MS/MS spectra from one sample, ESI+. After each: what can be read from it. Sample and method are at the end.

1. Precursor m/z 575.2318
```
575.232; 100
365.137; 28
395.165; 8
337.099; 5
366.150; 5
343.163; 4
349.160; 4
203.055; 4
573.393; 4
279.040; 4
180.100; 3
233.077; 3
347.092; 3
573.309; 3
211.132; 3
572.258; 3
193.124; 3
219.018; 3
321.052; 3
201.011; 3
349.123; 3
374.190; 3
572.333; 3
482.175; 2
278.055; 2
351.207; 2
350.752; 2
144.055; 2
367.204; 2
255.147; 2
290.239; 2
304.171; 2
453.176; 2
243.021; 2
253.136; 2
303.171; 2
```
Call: Composition C24H40NaO14+; not identified further. A better scan would help confirm this. Retention 3.5 min.

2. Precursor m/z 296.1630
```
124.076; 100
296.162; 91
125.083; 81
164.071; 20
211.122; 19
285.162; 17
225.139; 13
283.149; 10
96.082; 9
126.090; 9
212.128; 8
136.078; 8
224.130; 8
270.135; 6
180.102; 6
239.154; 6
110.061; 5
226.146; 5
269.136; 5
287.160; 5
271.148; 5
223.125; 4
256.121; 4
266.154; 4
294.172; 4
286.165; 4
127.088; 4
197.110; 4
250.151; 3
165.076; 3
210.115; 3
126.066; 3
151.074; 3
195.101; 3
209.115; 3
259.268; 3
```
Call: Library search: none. Candidate ion formulas, none certain: C12H27NO5P+ (40% of fragment height). Small ions: 124.076 C7H10NO+. Retention 3.4 min.

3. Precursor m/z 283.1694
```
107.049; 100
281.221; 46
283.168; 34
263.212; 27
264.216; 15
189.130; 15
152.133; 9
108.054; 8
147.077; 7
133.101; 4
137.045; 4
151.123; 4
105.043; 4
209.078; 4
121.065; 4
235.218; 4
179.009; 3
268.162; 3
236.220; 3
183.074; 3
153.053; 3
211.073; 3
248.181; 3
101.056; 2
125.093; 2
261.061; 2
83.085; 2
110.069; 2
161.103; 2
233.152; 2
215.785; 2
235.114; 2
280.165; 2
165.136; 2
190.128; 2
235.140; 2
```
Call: Ion formula probably C19H23O2+. A better scan would help confirm this. Retention 3.5 min.

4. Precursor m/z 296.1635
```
296.164; 100 C19H22NO2+ precursor
124.076; 92 C7H10NO+ (C12H12O lost)
125.084; 72
126.091; 51 C7H12NO+ (C12H10O lost)
211.122; 17
285.161; 17
164.070; 12 C9H10NO2+ (C10H12 lost)
110.060; 11 C6H8NO+ (C13H14O lost)
283.143; 9
212.131; 8
225.142; 8
136.077; 7 C8H10NO+ (C11H12O lost)
269.128; 7
83.084; 6
191.039; 6
288.164; 6
210.117; 5
127.095; 5
180.105; 5
196.101; 5
287.156; 5
286.164; 4
270.135; 4
79.055; 4 C6H7+
226.143; 4
271.145; 4
81.060; 4
209.047; 4
223.139; 4
224.134; 4
206.077; 3
286.095; 3
96.080; 3
200.038; 3
277.214; 3
182.031; 3
```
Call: Ion formula probably C19H22NO2+. A better scan would help confirm this. Retention 3.5 min.

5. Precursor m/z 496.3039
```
184.073; 100 C5H15NO4P+
496.303; 30 C23H47NO8P+ precursor
478.293; 17 C23H45NO7P+ (H2O lost)
104.107; 10 C5H14NO+
86.096; 7 C5H12N+
185.077; 5
124.999; 5 C2H6O4P+
289.107; 4
479.302; 4
303.171; 3
147.116; 3
494.217; 3
493.354; 2
493.307; 2
```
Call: Tentatively the lipid PC 15:0 (C23H46NO8P, [M+H]+). Retention 3.4 min.

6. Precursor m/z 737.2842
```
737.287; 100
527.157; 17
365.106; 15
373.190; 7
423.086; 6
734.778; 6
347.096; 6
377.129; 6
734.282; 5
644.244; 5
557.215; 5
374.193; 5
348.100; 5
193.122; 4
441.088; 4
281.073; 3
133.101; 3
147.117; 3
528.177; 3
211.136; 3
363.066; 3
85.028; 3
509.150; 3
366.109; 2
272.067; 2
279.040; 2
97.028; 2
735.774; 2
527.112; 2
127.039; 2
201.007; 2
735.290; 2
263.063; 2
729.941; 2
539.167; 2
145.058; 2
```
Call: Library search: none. No formula scored well. Small ions: 147.117 C11H15+, 133.101 C10H13+, 97.028 C5H5O2+. Retention 3.4 min.

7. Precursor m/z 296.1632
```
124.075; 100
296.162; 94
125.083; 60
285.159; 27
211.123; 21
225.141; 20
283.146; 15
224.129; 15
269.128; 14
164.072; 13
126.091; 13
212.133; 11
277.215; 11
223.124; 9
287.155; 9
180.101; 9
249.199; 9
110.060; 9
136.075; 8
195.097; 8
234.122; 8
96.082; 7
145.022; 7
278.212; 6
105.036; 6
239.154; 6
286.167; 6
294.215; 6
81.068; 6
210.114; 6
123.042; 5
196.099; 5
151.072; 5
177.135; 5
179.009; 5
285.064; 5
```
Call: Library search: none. Candidate ion formulas, none certain: C12H27NO5P+ (42% of fragment height). Small ions: 96.082 C6H10N+. Retention 3.4 min.

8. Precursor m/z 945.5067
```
945.512; 100 C47H77O19+ precursor
421.345; 97 C30H45O+
439.357; 94 C30H47O2+
141.020; 68
440.363; 43
615.392; 41 C36H55O8+
422.346; 39
457.370; 27 C30H49O3+
163.064; 25
203.180; 21 C15H23+
199.143; 20
177.164; 20 C13H21+
597.381; 19 C36H53O7+
633.394; 18
339.096; 18
145.050; 16 C6H9O4+
177.036; 16
159.116; 15
135.121; 15
783.455; 14 C41H67O14+ (C6H10O5 lost)
173.132; 14 C13H17+
285.216; 14
403.337; 14 C30H43+
85.028; 13 C4H5O2+
245.191; 12
535.377; 12 C35H51O4+
177.091; 12 C11H13O2+
458.371; 12
202.166; 11
804.547; 11
243.175; 11 C17H23O+
303.173; 11
344.163; 11 C20H24O5+•
373.174; 11
374.197; 11
391.296; 11
```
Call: Tentatively Kudzusaponin SA2, CC1(C)CC2C3=CCC4C5(C)CCC(OC6OC(C(=O)O)C(O)C(O)C6OC6OC(CO)C(O)C(O)C6O)C(C)(CO)C5CCC4(C)C3(C)CCC2(C)C(OC2OCC(O)C(O)C2O)C1O or a related isomer (C47H76O19, [M+H]+). Retention 3.5 min.
Structure candidates for C47H76O19 [M+H]+, most likely first: Kudzusaponin SA2, CC1(C)CC2C3=CCC4C5(C)CCC(OC6OC(C(=O)O)C(O)C(O)C6OC6OC(CO)C(O)C(O)C6O)C(C)(CO)C5CCC4(C)C3(C)CCC2(C)C(OC2OCC(O)C(O)C2O)C1O: 0.39; CC1(C)CC2C3=CCC4C5(C)CCC(OC6OC(C(=O)O)C(O)C(O)C6O)C(C)(CO)C5CCC4(C)C3(C)CCC2(C)C(OC2OCC(O)C(OC3OC(CO)C(O)C(O)C3O)C2O)C1O: 0.15; CC1(C)CC2C3=CCC4C5(C)CCC(OC6OC(C(=O)O)C(O)C(O)C6OC6OC(CO)C(O)C(O)C6O)C(C)(CO)C5CCC4(C)C3(C)CCC2(C)C(O)C1OC1OCC(O)C(O)C1O: 0.05; not listed: 0.41

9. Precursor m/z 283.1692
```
107.049; 100 C7H7O+ (C12H16O lost)
283.169; 29 C19H23O2+ precursor
189.127; 20 C13H17O+ (C6H6O lost)
147.079; 9
133.064; 9 C9H9O+ (C10H14O lost)
108.051; 7
190.130; 4
214.112; 2
```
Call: Ion C19H23O2+, likely [M+H]+ of C19H22O2; structure open. A better scan would help confirm this. Retention 3.5 min.

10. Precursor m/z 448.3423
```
430.332; 100 C27H44NO3+ (H2O lost)
431.336; 26
448.342; 25 C27H46NO4+ precursor
428.321; 6
432.338; 5
128.070; 5 C6H10NO2+
255.207; 3
273.223; 3
161.132; 2
```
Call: Composition C27H46NO4+; not identified further. A better scan would help confirm this. Retention 3.4 min.

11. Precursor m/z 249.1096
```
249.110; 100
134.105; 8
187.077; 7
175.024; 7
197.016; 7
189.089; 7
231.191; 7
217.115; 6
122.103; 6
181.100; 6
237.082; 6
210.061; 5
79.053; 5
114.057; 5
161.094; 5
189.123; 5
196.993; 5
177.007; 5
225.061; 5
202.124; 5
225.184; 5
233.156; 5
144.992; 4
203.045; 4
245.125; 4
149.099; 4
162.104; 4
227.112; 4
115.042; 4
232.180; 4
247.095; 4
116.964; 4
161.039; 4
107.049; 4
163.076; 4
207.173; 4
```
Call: Ion formula probably C12H18NaO4+. A better scan would help confirm this. Retention 3.5 min.

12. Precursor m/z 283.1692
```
107.048; 100 C7H7O+ (C12H16O lost)
283.169; 46 C19H23O2+ precursor
189.128; 24 C13H17O+ (C6H6O lost)
108.052; 14
263.213; 13
281.223; 12
133.066; 11 C9H9O+ (C10H14O lost)
147.079; 9
180.105; 6
254.131; 5
190.133; 4
125.085; 4
265.158; 4
80.062; 4
253.105; 3
223.123; 3
163.113; 3
100.874; 3
194.111; 3
212.098; 3
123.122; 3
191.126; 3
213.115; 3
220.069; 3
77.040; 3
146.073; 3
84.081; 3
147.115; 3
209.202; 3
245.127; 3
261.170; 3
161.099; 3
195.044; 3
276.196; 3
218.159; 2
266.157; 2
```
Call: Composition C19H23O2+; not identified further. A better scan would help confirm this. Retention 3.4 min.

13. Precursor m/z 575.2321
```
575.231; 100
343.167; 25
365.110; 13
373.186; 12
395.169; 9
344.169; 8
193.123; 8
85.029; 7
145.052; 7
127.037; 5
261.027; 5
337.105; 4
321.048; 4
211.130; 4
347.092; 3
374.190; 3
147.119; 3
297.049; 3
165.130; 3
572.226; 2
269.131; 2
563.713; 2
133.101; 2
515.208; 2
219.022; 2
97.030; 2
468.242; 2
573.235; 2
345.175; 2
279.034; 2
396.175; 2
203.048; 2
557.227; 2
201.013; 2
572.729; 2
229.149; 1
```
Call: Composition C24H40NaO14+; not identified further. A better scan would help confirm this. Retention 3.5 min.

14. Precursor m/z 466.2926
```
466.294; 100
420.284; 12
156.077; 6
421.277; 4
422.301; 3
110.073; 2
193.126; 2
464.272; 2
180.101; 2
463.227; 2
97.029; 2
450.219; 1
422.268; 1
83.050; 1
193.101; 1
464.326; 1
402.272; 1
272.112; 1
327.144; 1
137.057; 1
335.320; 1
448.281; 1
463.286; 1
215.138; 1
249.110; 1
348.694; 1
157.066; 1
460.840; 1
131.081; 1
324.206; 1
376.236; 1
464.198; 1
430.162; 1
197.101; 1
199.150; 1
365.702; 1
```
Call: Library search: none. Candidate ion formulas, none certain: C24H40N3O6+ (59% of fragment height). Small ions: 131.081 C5H11N2O2+, 97.029 C5H5O2+. Retention 3.5 min.

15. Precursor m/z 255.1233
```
149.060; 100 C9H9O2+ (C4H10O3 lost)
105.033; 17 C7H5O+ (C6H14O4 lost)
155.106; 15 C9H15O2+ (C4H4O3 lost)
179.070; 10 C10H11O3+ (C3H8O2 lost)
151.067; 8
247.188; 8
232.152; 8
191.141; 8
150.060; 6
180.084; 6
180.106; 6
125.008; 6
226.124; 6
126.093; 6
209.163; 5
244.879; 5
169.089; 5
95.051; 5
184.127; 5
242.102; 5
176.051; 5
83.086; 4 C6H11+ (C7H8O5 lost)
207.028; 4
215.094; 4
161.125; 4
109.075; 4
138.102; 4
161.033; 4
93.071; 4
111.072; 4
209.120; 4
188.014; 4
219.141; 4
232.085; 4
236.179; 4
154.128; 4
```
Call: Ion formula probably C13H19O5+. Retention 3.3 min.

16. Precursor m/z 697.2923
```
373.186; 100 C18H29O8+
145.050; 21 C6H9O4+
193.123; 20 C12H17O2+
374.190; 20
127.039; 20 C6H7O3+
211.133; 14 C12H19O3+
85.029; 11 C4H5O2+
163.060; 9 C6H11O5+
229.142; 8
97.028; 7 C5H5O2+
147.118; 5 C11H15+
355.178; 5
375.190; 5
133.100; 3
165.131; 3
337.158; 2
373.119; 2
695.429; 2
175.113; 2
```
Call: Ion formula probably C30H49O18+. Retention 3.4 min.

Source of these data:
Sample origin: Homo sapiens
Mass spectrometer: maXis
Material: feces
Study: Danone fermentation study
Keywords: fecal, fermentation, fermented foods
Repository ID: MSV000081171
